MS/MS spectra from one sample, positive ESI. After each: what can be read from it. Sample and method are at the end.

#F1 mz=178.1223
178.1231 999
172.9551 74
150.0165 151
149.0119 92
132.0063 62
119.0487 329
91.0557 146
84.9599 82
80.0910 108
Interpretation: The ion is C11H16NO+. Retention 106 s.

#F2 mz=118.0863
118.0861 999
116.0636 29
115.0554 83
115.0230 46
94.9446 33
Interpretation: The ion is C5H12NO2+. Retention 196 s.

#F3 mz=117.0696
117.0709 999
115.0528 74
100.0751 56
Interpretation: The ion is C9H9+. A better scan would help confirm this. Retention 218 s.

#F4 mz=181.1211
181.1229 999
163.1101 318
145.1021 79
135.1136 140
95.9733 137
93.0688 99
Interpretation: Best ion formula, uncertain: C11H17O2+. A better scan would help confirm this. Retention 248 s.

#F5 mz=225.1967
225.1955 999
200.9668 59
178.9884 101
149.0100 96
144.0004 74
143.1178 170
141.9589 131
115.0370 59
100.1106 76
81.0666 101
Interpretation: [M+H]+ of C13H24N2O, probably Dicyclohexylurea, O=C(NC1CCCCC1)NC1CCCCC1. Retention 273 s.

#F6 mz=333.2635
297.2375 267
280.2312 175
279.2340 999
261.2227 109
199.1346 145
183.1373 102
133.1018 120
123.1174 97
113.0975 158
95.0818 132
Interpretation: Best ion formula, uncertain: C18H37O5+. A better scan would help confirm this. Retention 285 s.

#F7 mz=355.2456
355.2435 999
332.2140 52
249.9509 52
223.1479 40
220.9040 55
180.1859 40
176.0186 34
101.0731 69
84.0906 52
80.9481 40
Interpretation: Best ion formula, uncertain: C18H36NaO5+. This ion alone may not settle the call. Retention 287 s.

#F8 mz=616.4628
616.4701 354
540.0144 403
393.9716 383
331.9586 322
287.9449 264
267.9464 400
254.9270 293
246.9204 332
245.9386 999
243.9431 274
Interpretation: Best ion formula, uncertain: C30H66NO11+. A better scan would help confirm this. Some main peaks are unassigned, so the spectrum may be mixed. Retention 299 s.

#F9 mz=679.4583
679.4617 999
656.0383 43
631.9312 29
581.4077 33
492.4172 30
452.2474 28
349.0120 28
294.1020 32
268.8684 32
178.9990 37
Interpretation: Best ion formula, uncertain: C33H68NaO12+. This ion alone may not settle the call. Retention 316 s.

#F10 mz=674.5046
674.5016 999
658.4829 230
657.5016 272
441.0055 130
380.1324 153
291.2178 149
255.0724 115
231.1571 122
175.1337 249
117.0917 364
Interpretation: The ion is C33H72NO12+. A better scan would help confirm this. Retention 317 s.

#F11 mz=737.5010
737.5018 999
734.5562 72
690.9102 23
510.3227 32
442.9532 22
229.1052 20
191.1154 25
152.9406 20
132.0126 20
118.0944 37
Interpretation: The ion is C36H74NaO13+. This ion alone may not settle the call. Retention 334 s.

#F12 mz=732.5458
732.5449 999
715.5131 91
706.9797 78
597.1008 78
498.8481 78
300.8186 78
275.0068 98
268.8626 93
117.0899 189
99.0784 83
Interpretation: Best ion formula, uncertain: C36H78NO13+. Retention 335 s.

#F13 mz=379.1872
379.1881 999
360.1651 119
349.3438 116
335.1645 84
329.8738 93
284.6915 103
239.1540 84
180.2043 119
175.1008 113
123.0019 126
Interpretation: Best ion formula, uncertain: C22H28NaO4+. A better scan would help confirm this. Retention 337 s.

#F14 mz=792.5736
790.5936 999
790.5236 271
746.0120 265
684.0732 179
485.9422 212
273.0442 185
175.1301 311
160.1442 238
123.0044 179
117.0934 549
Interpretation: Best ion formula, uncertain: C42H83NO10P+. Some main peaks are unassigned, so the spectrum may be mixed. Retention 351 s.

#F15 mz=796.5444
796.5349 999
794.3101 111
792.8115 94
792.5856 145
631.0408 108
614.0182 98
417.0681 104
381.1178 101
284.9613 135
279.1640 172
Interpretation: Best ion formula, uncertain: C42H80NNaO9P+. This ion alone may not settle the call. Retention 352 s.

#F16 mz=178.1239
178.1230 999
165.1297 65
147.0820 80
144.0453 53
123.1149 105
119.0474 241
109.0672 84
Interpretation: The ion is C11H16NO+. A better scan would help confirm this. Retention 357 s.

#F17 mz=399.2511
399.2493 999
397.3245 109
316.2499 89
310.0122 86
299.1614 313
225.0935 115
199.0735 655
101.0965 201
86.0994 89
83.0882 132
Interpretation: Likely Tri(butoxyethyl)phosphate, CCCCOCCOP(=O)(OCCOCCCC)OCCOCCCC or a close isomer (C18H39O7P, [M+H]+). Likely class: Organic phosphoric acids and derivatives. (p = 0.84). Retention 367 s.
Peak formulas, by exact mass: 399.2493 C18H40O7P+ precursor; 299.1614 C12H28O6P+; 199.0735 C6H16O5P+; 101.0965 C6H13O+
Possible structures for C18H39O7P [M+H]+ (probability): 0.53 Tri(butoxyethyl)phosphate, CCCCOCCOP(=O)(OCCOCCCC)OCCOCCCC; 0.09 tris[1-(2-methylpropoxy)ethyl] phosphate, CC(C)COC(C)OP(=O)(OC(C)OCC(C)C)OC(C)OCC(C)C; 0.38 none of these

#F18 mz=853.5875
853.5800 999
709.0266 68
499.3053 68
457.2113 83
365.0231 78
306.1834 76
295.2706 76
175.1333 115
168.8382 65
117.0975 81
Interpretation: Best ion formula, uncertain: C42H86NaO15+. This ion alone may not settle the call. Retention 367 s.

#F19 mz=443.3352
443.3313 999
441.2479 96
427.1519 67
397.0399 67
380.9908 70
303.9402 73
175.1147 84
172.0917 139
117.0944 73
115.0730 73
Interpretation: Best ion formula, uncertain: C23H48NaO6+. This ion alone may not settle the call. Retention 398 s.

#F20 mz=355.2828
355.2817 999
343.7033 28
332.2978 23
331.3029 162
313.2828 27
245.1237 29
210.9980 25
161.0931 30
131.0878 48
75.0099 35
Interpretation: Best ion formula, uncertain: C21H39O4+. A better scan would help confirm this. Retention 407 s.

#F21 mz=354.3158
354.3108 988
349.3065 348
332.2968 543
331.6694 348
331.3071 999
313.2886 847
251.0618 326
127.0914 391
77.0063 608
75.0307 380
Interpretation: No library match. No formula scored well. Retention 413 s.

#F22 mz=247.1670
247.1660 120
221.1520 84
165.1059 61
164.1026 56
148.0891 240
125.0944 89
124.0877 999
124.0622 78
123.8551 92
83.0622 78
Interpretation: Best ion formula, uncertain: C12H19N6+. A better scan would help confirm this. (p = 0.83). Retention 415 s.
Peak formulas, by exact mass: 247.1660 C12H19N6+ precursor; 124.0877 C6H10N3+

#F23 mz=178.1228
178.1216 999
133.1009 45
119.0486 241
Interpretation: The ion is C11H16NO+. A better scan would help confirm this. (p = 0.98). Retention 421 s.
Peak formulas, by exact mass: 178.1216 C11H16NO+ precursor; 133.1009 C10H13+; 119.0486 C8H7O+

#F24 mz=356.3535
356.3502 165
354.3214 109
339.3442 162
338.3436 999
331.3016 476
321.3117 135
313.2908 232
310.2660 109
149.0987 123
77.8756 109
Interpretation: Best ion formula, uncertain: C22H46NO2+. Retention 427 s.

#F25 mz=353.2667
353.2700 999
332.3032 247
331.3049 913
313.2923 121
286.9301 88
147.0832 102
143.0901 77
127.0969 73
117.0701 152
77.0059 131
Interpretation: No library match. No formula scored well. Fragments with one fitting formula: 127.0969 C5H11N4+, 117.0701 C9H9+. Retention 431 s.

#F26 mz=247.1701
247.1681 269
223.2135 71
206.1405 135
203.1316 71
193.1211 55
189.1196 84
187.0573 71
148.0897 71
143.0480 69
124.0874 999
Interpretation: Best ion formula, uncertain: C16H23O2+. A better scan would help confirm this. (p = 0.50). Retention 449 s.
Peak formulas, by exact mass: 247.1681 C16H23O2+ precursor; 193.1211 C12H17O2+

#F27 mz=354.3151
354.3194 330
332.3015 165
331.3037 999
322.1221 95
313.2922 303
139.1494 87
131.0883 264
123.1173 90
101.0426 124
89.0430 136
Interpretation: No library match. No formula scored well. Fragments with one fitting formula: 123.1173 C9H15+. Retention 450 s.

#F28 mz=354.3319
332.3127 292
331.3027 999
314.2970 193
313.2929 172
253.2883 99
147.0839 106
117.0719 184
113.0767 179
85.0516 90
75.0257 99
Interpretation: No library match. No formula scored well. Retention 451 s.

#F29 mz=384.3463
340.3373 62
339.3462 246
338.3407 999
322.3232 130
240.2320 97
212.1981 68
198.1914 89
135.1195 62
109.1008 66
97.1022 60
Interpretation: C23H46NO3+; most likely C23H45NO3 as [M+H]+. No structure assigned. (p = 0.82). Retention 461 s.
Peak formulas, by exact mass: 338.3407 C22H44NO+; 240.2320 C15H30NO+; 109.1008 C8H13+

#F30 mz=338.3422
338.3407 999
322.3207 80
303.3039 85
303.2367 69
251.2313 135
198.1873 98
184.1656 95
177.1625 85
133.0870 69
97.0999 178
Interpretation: Best ion formula, uncertain: C22H44NO+. Retention 462 s.

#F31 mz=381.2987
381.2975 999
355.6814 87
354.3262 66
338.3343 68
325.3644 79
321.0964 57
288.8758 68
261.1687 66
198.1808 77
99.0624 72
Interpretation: Best ion formula, uncertain: C23H41O4+. A better scan would help confirm this. Retention 469 s.

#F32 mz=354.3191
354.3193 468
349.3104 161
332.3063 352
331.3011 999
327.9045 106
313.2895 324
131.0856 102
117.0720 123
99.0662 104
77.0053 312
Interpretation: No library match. No formula scored well. Fragments with one fitting formula: 131.0856 C10H11+. Retention 487 s.

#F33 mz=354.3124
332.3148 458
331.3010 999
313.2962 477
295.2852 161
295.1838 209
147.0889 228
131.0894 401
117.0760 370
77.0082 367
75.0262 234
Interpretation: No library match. No formula scored well. Retention 493 s.

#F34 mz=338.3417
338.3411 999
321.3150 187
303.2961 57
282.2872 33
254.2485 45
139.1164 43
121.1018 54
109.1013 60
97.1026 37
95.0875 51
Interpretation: A weak lead: FA 22:1 amide, C22H43NO, [M+H]+. (p = 0.58). Retention 503 s.
Peak formulas, by exact mass: 338.3411 C22H44NO+ precursor; 321.3150 C22H41O+; 254.2485 C16H32NO+; 121.1018 C9H13+; 109.1013 C8H13+

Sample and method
Mass spectrometer: maXis
Study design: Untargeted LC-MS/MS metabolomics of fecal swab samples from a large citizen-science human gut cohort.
Run type: blank
Project: AmericanGut3K dataset
Repository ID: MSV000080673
